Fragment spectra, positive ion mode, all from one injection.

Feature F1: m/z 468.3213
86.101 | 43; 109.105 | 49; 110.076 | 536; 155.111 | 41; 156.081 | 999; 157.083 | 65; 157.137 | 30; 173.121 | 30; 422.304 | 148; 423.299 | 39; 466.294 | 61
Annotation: [M+H]+ of C28H41N3O3; a weak lead is CCC=CCC=CCC=CCC=CCC=CCCCCCC(=O)NC(Cc1ncc[nH]1)C(=O)O or something close to it. This scan alone may not settle the call. Elutes at 257 s.
Chance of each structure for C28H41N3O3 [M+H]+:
- CCC=CCC=CCC=CCC=CCC=CCCCCCC(=O)NC(Cc1ncc[nH]1)C(=O)O, p=0.18
- not listed, p=0.82
Peak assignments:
- 156.081 C11H10N+

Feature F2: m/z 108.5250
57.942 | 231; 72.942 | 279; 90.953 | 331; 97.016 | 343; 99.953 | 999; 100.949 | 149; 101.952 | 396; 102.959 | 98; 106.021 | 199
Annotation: Likely inorganic or metal-containing ion. Elutes at 738 s.

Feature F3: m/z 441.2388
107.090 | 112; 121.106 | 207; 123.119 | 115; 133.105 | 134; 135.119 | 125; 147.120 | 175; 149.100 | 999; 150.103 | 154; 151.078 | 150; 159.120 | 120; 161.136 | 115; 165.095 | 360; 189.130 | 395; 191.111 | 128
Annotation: Formula: undetermined. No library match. Elutes at 420 s.

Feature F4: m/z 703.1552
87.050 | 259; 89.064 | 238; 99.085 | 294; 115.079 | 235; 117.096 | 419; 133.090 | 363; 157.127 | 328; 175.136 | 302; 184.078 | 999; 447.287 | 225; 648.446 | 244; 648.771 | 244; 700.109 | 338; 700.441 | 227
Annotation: Likely siloxane background ion. This scan alone may not settle the call. Elutes at 567 s.

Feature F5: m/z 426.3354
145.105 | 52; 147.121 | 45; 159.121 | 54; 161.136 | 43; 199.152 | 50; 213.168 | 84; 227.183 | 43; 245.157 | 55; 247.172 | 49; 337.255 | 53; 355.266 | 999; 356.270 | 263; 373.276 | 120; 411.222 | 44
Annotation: Formula candidates: C28H44NO2+ (score 0.10, explains 51%). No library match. Elutes at 325 s.

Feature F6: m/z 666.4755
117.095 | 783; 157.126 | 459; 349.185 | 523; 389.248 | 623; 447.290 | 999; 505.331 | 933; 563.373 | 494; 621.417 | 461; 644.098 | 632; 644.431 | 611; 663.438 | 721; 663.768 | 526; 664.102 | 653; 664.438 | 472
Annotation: Losses from the precursor: C2H7N to 621.417. Formula: undetermined. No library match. Elutes at 575 s.

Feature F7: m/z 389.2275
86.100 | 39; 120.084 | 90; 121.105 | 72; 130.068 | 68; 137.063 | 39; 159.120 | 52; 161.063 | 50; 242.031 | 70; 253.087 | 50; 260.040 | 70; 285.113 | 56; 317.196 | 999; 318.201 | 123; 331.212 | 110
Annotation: Formula candidates: C22H33N2O2S+ (score 0.12, explains 63%). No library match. Elutes at 255 s.

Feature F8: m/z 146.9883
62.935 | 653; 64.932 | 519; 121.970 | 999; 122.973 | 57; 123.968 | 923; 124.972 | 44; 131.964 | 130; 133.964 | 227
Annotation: Likely inorganic or metal-containing ion. Elutes at 700 s.

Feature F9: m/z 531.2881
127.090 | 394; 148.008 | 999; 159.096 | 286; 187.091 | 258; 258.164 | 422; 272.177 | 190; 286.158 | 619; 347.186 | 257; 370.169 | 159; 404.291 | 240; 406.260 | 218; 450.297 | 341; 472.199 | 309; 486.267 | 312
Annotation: Losses from the precursor: CH3NO to 486.267. Formula candidates: C24H43N4O7S+ (score 0.18, explains 91%). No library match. Elutes at 262 s.

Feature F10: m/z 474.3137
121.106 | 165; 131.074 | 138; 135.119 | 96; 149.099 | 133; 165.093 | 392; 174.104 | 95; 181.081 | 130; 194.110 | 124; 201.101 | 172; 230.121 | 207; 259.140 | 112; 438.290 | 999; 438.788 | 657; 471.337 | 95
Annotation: Losses from the precursor: 2 H2O to 438.290. Formula: undetermined. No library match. Elutes at 427 s.

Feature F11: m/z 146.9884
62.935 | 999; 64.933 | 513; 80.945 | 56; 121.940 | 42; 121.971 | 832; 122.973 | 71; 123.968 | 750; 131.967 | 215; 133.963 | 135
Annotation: Likely inorganic or metal-containing ion. Elutes at 669 s.

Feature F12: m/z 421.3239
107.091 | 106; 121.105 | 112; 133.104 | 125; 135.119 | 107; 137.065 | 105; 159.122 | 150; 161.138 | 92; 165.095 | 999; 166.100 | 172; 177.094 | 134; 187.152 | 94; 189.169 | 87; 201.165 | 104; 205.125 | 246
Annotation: Formula: undetermined. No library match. Elutes at 459 s.

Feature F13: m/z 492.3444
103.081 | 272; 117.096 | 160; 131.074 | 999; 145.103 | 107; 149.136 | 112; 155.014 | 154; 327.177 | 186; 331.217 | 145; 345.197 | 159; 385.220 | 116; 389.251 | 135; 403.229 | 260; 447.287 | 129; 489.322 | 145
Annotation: Losses from the precursor: C2H7N to 447.287. Formula: undetermined. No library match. Elutes at 441 s.

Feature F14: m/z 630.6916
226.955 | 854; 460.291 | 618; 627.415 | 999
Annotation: Likely inorganic or metal-containing ion. This scan alone may not settle the call. Elutes at 691 s.

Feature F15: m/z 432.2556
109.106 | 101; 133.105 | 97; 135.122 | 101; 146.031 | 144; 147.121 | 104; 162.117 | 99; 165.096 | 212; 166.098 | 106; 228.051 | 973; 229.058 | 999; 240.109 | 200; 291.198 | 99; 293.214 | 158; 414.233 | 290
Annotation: Formula: undetermined. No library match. Elutes at 278 s.

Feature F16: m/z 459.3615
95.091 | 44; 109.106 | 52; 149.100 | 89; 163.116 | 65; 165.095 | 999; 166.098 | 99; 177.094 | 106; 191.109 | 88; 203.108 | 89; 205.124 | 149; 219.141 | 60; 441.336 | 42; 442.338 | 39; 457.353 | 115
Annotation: Formula candidates: C25H51N2O3S+ (score 0.09, explains 73%). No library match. Elutes at 489 s.

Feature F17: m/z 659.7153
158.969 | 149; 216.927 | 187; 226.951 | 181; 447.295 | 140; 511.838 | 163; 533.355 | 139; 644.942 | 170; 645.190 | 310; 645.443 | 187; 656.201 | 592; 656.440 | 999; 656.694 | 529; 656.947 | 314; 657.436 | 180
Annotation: Likely inorganic or metal-containing ion. This scan alone may not settle the call. Elutes at 727 s.

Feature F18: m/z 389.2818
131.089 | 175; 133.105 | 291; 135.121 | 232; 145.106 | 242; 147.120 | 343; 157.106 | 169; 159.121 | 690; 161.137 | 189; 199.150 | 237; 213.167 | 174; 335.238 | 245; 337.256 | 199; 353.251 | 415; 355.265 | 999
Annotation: Formula: undetermined. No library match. Elutes at 309 s.

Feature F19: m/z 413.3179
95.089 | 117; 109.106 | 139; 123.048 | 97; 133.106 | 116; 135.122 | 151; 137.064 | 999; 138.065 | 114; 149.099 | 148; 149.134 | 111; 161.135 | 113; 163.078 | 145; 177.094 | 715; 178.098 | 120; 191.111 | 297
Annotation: Formula: undetermined. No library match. Elutes at 419 s.

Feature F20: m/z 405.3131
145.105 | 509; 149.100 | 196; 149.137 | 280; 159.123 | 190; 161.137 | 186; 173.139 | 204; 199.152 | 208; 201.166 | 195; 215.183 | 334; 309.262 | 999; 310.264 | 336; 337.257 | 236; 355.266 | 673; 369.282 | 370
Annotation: Ion formula probably C27H42NaO+. This ion alone may not settle the call. Much of the strong signal is not assigned to this ion. Elutes at 406 s.

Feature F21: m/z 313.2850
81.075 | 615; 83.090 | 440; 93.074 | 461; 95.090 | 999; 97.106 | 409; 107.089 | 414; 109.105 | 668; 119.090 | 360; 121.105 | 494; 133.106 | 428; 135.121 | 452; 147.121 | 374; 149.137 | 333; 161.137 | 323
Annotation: Ion formula probably C18H37N2O2+. This scan alone may not settle the call. Much of the strong signal is not assigned to this ion. Elutes at 464 s.

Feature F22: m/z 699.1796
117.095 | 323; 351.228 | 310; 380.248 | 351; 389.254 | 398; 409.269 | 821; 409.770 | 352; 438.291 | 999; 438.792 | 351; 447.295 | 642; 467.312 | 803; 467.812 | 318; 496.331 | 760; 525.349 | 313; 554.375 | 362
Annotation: Formula: undetermined. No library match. Elutes at 692 s.

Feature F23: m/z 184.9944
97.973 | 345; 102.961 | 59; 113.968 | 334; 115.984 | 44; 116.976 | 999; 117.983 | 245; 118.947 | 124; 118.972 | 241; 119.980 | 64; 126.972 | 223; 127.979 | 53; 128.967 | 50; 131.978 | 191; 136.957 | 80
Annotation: Likely inorganic or metal-containing ion. Elutes at 740 s.

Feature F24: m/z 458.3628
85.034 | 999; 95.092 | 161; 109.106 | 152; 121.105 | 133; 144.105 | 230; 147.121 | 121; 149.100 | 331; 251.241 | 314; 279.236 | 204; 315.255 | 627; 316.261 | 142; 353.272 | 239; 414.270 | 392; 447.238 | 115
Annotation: Formula: undetermined. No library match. Elutes at 351 s.

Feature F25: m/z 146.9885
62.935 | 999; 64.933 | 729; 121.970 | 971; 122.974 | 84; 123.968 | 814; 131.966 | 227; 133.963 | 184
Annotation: Likely inorganic or metal-containing ion. Elutes at 729 s.

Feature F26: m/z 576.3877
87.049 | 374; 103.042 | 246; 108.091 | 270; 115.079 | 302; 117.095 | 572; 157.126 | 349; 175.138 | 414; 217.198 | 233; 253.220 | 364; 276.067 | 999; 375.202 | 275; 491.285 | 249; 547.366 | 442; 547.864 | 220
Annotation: Ion formula probably C31H55NNaO7+. This spectrum alone may not be enough to confirm it. Elutes at 456 s.

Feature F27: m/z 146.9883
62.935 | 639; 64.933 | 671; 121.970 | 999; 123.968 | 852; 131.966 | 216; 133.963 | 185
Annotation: Likely inorganic or metal-containing ion. Elutes at 639 s.

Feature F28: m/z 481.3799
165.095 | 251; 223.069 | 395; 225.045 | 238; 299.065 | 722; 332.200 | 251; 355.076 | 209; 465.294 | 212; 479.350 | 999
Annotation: Likely siloxane background ion. This scan alone may not settle the call. Elutes at 473 s.

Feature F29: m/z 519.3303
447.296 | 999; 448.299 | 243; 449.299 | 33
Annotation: Formula candidates: C25H47N2O9+ (score 0.08, explains 95%). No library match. Elutes at 313 s.

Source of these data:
Organism or sample type: Mus musculus
Acquired on: impact
Preparation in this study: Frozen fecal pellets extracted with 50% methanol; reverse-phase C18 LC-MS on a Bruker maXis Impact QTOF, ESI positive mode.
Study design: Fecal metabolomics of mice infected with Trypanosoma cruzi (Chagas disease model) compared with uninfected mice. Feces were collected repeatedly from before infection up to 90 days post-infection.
Treatment: uninfected control
Latitude and longitude as deposited: 32.84 N, 117.26 W
Infection phase: post
Extract: 50% methanol
Health: healthy
Method: LC-MS C18 positive ESI, maXis Impact
Time: day 17 post-infection
Material: feces
Keywords: Chagas, fecal, Trypanosoma cruzi
